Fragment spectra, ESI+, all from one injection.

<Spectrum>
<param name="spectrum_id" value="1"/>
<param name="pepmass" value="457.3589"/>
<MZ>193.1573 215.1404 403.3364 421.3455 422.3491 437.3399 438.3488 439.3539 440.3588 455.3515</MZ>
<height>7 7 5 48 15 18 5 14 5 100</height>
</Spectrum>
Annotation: Tentative composition C30H47O3+. The selected precursor is its M+2 isotope peak. (p = 0.84). RT = 8.1 min

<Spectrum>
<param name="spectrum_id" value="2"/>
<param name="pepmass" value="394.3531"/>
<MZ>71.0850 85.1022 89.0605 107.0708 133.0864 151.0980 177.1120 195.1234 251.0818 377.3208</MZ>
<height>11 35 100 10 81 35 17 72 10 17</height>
<label>"C5H11+" "C6H13+" "" "C4H11O3+" "" "C6H15O4+" "" "C8H19O5+ (C13H29N lost)" "" ""</label>
</Spectrum>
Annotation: [M+NH4]+ of C21H44O5; a weak lead is 2-[2-[2-(2-tridecoxyethoxy)ethoxy]ethoxy]ethanol, CCCCCCCCCCCCCOCCOCCOCCOCCO or something close to it. Likely class: Organooxygen compounds. This scan alone may not settle the call. (p = 0.58). RT = 7.5 min.
Chance of each structure for C21H44O5 [M+NH4]+: 2-[2-[2-(2-tridecoxyethoxy)ethoxy]ethoxy]ethanol, CCCCCCCCCCCCCOCCOCCOCCOCCO: 58%; not listed: 42%

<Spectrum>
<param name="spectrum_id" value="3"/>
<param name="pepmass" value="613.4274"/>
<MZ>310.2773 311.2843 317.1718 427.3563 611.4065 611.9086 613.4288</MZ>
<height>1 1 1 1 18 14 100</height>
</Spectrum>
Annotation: Ion formula C32H62NaO9+; adduct and structure open. This ion alone may not settle the call. RT = 8.5 min

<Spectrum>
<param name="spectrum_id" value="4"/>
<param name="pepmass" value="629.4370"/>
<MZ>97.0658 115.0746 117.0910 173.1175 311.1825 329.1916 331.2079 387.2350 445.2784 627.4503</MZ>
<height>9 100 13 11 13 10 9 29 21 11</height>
<label>"C6H9O+" "C6H11O2+" "C6H13O2+" "C9H17O3+" "" "" "" "" "" ""</label>
</Spectrum>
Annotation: Tentative composition C36H62NaO7+. This scan alone may not settle the call. (p = 0.59). RT = 8.7 min

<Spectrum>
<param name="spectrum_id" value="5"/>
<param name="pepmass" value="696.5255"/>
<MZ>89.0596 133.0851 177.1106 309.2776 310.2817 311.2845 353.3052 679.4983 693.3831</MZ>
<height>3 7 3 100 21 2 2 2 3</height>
<label>"" "C6H13O3+" "" "C20H37O2+" "" "" "" "" ""</label>
</Spectrum>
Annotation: [M+NH4]+ of C36H70O11; a weak lead is CCCCCCCCC=CCCCCCCCC(=O)OCCOCCOCCOCCOCCOCCOCCOCCOCCO or something close to it. (p = 0.56). RT = 8.5 min.
Chance of each structure for C36H70O11 [M+NH4]+: CCCCCCCCC=CCCCCCCCC(=O)OCCOCCOCCOCCOCCOCCOCCOCCOCCO: 56%; not listed: 44%

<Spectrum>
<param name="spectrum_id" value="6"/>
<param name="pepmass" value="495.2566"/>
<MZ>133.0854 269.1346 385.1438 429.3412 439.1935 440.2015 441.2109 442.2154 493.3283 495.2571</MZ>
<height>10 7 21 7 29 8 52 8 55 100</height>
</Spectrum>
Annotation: Neutral losses: C4H8 to 439.1935. RT = 8.1 min

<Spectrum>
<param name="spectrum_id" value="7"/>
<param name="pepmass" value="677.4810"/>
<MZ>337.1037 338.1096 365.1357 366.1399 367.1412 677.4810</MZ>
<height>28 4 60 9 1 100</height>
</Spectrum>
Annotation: Tentative composition C34H70NaO11+. This ion alone may not settle the call. RT = 7.8 min

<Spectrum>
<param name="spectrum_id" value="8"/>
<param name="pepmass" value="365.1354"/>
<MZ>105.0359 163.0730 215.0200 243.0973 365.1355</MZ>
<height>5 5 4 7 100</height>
<label>"" "C8H12NaO2+" "" "C13H16NaO3+ (C7H6O2 lost)" "C20H22NaO5+ precursor"</label>
</Spectrum>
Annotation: Likely formula C20H22O5 ([M+Na]+, ion C20H22NaO5+). Likely class: Benzene and substituted derivatives. This scan alone may not settle the call. (p = 0.88). RT = 8.2 min.
Chance of each structure for C20H22O5 [M+Na]+: Di(propylene glycol) dibenzoate, CC(COCC(C)OC(=O)c1ccccc1)OC(=O)c1ccccc1: 18%; 2-(2-benzoyloxypropoxy)propyl benzoate, CC(COC(=O)c1ccccc1)OCC(C)OC(=O)c1ccccc1: 14%; 1-(1-benzoyloxypropoxy)propyl benzoate, CCC(OC(=O)c1ccccc1)OC(CC)OC(=O)c1ccccc1: 6%; 3-(3-benzoyloxypropoxy)propyl benzoate, O=C(OCCCOCCCOC(=O)c1ccccc1)c1ccccc1: 3%; not listed: 59%

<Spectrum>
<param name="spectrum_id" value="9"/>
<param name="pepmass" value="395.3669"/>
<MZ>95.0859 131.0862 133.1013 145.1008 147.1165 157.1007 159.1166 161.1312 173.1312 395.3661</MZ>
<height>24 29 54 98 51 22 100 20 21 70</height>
<label>"C7H11+" "C10H11+" "C10H13+" "C11H13+" "C11H15+" "C12H13+" "C12H15+" "C12H17+" "C13H17+" "C29H47+ precursor"</label>
</Spectrum>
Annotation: Likely formula C29H50O2 ([M+H-2H2O]+, ion C29H47+). Likely class: Steroids and steroid derivatives. (p = 0.90). RT = 7.8 min

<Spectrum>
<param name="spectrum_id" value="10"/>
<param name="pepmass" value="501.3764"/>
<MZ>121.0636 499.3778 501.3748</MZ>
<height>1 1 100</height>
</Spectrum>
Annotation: Tentative composition C26H54NaO7+. This ion alone may not settle the call. RT = 8.0 min

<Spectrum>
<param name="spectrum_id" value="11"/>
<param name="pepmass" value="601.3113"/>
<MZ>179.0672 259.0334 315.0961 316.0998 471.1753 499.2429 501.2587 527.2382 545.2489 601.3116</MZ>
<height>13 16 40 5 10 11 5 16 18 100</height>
<label>"C8H12NaO3+" "" "" "" "C20H33NaO9P+ (C8H18O lost)" "" "" "C24H41NaO9P+ (C4H10O lost)" "C24H43NaO10P+ (C4H8 lost)" "C28H51NaO10P+ precursor"</label>
</Spectrum>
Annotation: Likely formula C28H51O10P ([M+Na]+, ion C28H51NaO10P+). (p = 0.85). RT = 8.3 min

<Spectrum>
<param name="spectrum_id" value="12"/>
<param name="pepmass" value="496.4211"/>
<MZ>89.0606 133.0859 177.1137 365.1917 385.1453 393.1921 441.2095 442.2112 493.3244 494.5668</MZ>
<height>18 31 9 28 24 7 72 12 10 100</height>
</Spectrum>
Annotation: Tentative composition C26H58NO7+. This scan alone may not settle the call. Some main peaks are unassigned, so the spectrum may be mixed. RT = 8.1 min

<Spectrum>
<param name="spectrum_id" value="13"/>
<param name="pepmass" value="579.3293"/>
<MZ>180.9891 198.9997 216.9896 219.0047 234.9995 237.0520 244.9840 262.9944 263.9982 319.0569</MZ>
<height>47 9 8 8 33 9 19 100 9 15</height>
<label>"C4H6O6P+" "C4H8O7P+" "C7H6O6P+" "C7H8O6P+" "C7H8O7P+" "C8H14O6P+" "C8H6O7P+" "C8H8O8P+" "" ""</label>
</Spectrum>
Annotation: Tentative composition C28H52O10P+. (p = 0.67). RT = 8.3 min

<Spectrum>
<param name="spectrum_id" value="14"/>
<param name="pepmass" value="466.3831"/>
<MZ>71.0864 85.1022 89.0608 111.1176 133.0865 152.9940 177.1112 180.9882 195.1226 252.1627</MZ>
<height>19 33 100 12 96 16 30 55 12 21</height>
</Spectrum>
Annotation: Small ions: 111.1176 C8H15+, 89.0608 C4H9O2+, 85.1022 C6H13+, 71.0864 C5H11+. RT = 7.6 min

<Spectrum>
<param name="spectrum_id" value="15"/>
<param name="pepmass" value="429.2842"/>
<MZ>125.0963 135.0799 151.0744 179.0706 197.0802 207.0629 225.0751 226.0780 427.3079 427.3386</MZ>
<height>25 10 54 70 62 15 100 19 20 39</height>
<label>"C8H13O+" "C9H11O+" "C9H11O2+" "C10H11O3+" "C10H13O4+" "" "C11H13O5+" "" "" ""</label>
</Spectrum>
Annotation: Likely formula C23H40O7 ([M+H]+, ion C23H41O7+). (p = 0.86). RT = 7.9 min

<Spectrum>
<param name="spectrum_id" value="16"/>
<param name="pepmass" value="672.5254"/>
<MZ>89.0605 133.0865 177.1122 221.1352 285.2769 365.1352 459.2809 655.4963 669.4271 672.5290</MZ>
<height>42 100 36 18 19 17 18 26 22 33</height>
<label>"C4H9O2+" "C6H13O3+" "C8H17O4+" "C17H17+" "C18H37O2+" "" "C20H43O11+" "C34H71O11+ (NH3 lost)" "" "C34H74NO11+ precursor"</label>
</Spectrum>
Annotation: Likely formula C34H70O11 ([M+NH4]+, ion C34H74NO11+). Likely class: Organooxygen compounds. This scan alone may not settle the call. (p = 0.85). RT = 8.1 min.
Chance of each structure for C34H70O11 [M+NH4]+: CCCCCCCCCCCCCCOCCOCCOCCOCCOCCOCCOCCOCCOCCOCCO: 40%; not listed: 60%

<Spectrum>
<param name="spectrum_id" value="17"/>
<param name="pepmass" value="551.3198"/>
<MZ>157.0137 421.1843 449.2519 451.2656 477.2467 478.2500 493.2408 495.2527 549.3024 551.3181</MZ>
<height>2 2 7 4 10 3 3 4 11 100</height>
<label>"C6H5O5+" "C20H30NaO8+ (C8H18O lost)" "" "" "C24H38NaO8+ (C4H10O lost)" "" "C24H38NaO9+ (C4H10 lost)" "C24H40NaO9+ (C4H8 lost)" "" "C28H48NaO9+ precursor"</label>
</Spectrum>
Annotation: Tentative composition C28H48NaO9+. This ion alone may not settle the call. (p = 0.66). RT = 8.4 min

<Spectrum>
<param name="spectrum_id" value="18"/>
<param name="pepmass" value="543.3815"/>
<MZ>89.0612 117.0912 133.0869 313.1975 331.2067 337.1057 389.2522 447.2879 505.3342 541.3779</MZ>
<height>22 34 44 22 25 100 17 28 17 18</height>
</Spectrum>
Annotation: Small ions: 89.0612 C4H9O2+. RT = 8.0 min

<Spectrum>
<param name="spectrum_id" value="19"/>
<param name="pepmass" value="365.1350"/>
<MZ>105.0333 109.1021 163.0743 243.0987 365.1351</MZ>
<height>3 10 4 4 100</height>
<label>"C7H5O+" "C8H13+" "" "C13H16NaO3+ (C7H6O2 lost)" "C20H22NaO5+ precursor"</label>
</Spectrum>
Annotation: Tentatively Di(propylene glycol) dibenzoate, CC(COCC(C)OC(=O)c1ccccc1)OC(=O)c1ccccc1 (C20H22O5, [M+Na]+). (p = 0.52). RT = 8.7 min.
Chance of each structure for C20H22O5 [M+Na]+: Di(propylene glycol) dibenzoate, CC(COCC(C)OC(=O)c1ccccc1)OC(=O)c1ccccc1: 52%; not listed: 48%

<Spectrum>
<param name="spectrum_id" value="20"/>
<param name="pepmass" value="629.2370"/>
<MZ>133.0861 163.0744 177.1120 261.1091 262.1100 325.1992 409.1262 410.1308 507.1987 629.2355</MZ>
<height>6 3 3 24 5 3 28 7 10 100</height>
<label>"" "" "" "C13H18NaO4+" "" "" "" "" "" "C34H38NaO10+ precursor"</label>
</Spectrum>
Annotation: Tentative composition C34H38NaO10+. (p = 0.65). RT = 7.8 min

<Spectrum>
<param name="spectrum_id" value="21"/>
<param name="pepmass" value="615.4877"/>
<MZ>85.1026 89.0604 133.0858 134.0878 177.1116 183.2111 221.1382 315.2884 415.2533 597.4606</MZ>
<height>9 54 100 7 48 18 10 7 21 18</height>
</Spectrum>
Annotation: Small ions: 89.0604 C4H9O2+, 85.1026 C6H13+. Ranked ion formulas (unconfirmed): C34H67N2O7+, score 0.11. RT = 7.6 min

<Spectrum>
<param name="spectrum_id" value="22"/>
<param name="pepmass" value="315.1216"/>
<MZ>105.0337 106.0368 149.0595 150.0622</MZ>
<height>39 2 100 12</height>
<label>"C7H5O+ benzoyl" "" "C9H9O2+ (piece *CCOC(=O)c1ccccc1)" ""</label>
</Spectrum>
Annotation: Likely Diethylene glycol dibenzoate, O=C(OCCOCCOC(=O)c1ccccc1)c1ccccc1 (C18H18O5, [M+H]+). This scan alone may not settle the call. (p = 0.78). RT = 8.7 min.
Chance of each structure for C18H18O5 [M+H]+: Diethylene glycol dibenzoate, O=C(OCCOCCOC(=O)c1ccccc1)c1ccccc1: 78%; not listed: 22%

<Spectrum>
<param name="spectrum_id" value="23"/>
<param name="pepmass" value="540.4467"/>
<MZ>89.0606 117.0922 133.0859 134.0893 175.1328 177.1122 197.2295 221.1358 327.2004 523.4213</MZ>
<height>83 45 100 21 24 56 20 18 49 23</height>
<label>"" "C6H13O2+" "" "" "C9H19O3+" "" "" "" "C14H31O8+" "C28H59O8+ (NH3 lost)"</label>
</Spectrum>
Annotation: [M+NH4]+ of C28H58O8; a weak lead is CCCCCCCCCCCCCCOCCOCCOCCOCCOCCOCCOCCO or something close to it. (p = 0.66). RT = 7.9 min.
Chance of each structure for C28H58O8 [M+NH4]+: CCCCCCCCCCCCCCOCCOCCOCCOCCOCCOCCOCCO: 66%; not listed: 34%

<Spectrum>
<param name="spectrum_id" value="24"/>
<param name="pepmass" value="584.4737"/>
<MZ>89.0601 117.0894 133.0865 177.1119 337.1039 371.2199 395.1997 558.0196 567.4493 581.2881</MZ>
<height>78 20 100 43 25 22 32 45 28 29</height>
<label>"C4H9O2+" "C6H13O2+" "C6H13O3+" "C8H17O4+" "" "" "" "" "C30H63O9+ (NH3 lost)" ""</label>
</Spectrum>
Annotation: [M+NH4]+ of C30H62O9; a weak lead is CCCCCCCCCCCCCCOCCOCCOCCOCCOCCOCCOCCOCCO or something close to it. This scan alone may not settle the call. (p = 0.53). RT = 8.1 min.
Chance of each structure for C30H62O9 [M+NH4]+: CCCCCCCCCCCCCCOCCOCCOCCOCCOCCOCCOCCOCCO: 53%; not listed: 47%

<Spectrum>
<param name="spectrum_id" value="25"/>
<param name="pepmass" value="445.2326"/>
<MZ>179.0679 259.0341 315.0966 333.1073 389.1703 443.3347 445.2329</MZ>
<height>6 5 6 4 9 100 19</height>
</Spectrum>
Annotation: Tentative composition C20H39NaO7P+. Some main peaks are unassigned, so the spectrum may be mixed. RT = 7.5 min

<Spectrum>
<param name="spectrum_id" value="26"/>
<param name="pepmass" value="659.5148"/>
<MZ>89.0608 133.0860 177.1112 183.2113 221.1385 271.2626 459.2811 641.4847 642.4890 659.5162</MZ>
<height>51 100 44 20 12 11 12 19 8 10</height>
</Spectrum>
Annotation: Small ions: 89.0608 C4H9O2+. RT = 7.6 min

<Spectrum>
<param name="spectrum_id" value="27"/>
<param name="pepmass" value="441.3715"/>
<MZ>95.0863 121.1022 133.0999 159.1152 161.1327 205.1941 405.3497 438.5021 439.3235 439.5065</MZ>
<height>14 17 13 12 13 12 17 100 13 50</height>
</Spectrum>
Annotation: Likely formula C30H48O2 ([M+H]+, ion C30H49O2+). Some main peaks are unassigned, so the spectrum may be mixed. RT = 8.4 min

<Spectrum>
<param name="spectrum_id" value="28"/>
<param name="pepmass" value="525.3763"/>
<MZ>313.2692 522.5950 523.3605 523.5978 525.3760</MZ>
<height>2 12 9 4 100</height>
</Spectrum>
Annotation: Likely formula C28H54O7 ([M+Na]+, ion C28H54NaO7+). RT = 8.6 min

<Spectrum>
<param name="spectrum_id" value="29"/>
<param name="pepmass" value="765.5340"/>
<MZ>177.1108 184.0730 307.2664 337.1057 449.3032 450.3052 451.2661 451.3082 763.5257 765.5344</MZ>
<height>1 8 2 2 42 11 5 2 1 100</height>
<label>"" "" "C20H35O2+" "" "" "" "" "" "" "C42H79NaO8P+ precursor"</label>
</Spectrum>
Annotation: Tentative composition C42H79NaO8P+. This ion alone may not settle the call. (p = 0.64). RT = 8.0 min

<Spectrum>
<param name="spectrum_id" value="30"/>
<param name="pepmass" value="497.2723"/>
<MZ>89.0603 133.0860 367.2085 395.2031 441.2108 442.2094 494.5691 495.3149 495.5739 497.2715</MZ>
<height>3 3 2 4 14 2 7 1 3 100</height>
<label>"C4H9O2+" "C6H13O3+" "" "" "C20H34NaO9+ (C4H8 lost)" "" "" "" "" "C24H42NaO9+ precursor"</label>
</Spectrum>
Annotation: Tentative composition C24H42NaO9+. This scan alone may not settle the call. (p = 0.74). RT = 7.7 min

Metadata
Sample origin: Homo sapiens
MS platform: maXis
Preparation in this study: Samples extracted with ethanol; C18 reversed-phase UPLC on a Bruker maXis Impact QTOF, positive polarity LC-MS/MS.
Sample: clinical group: healthy late preterm infant; method: C18 RP-UPLC maXis Impact positive mode; material: oral cavity swab
